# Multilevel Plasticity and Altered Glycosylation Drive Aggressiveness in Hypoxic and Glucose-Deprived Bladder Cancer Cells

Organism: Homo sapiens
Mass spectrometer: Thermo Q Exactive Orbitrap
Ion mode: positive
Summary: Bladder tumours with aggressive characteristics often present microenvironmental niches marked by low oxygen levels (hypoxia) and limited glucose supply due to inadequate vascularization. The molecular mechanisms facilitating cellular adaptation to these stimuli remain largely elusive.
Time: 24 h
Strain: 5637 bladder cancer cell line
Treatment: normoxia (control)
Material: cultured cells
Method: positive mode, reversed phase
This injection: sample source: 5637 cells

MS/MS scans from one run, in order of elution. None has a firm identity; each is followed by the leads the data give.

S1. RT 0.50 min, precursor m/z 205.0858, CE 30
57.071 12 C4H9+
121.029 11 C7H5O2+ (loss of C5H8O)
149.023 100 C8H5O3+ (loss of C4H8)
Likely Monobutyl phthalate, CCCCOC(=O)c1ccccc1C(=O)O or a close isomer (C12H14O4, [M+H-H2O]+).
Chance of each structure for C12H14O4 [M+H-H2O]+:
  Monobutyl phthalate, CCCCOC(=O)c1ccccc1C(=O)O (48%)
  other (52%)

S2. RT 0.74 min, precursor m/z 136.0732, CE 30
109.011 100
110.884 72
Tentative composition C6H11NNaO+. This ion alone may not settle the call. The spectrum may be mixed.

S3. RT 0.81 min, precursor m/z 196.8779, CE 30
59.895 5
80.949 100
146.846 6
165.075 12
Likely inorganic or metal-containing ion.
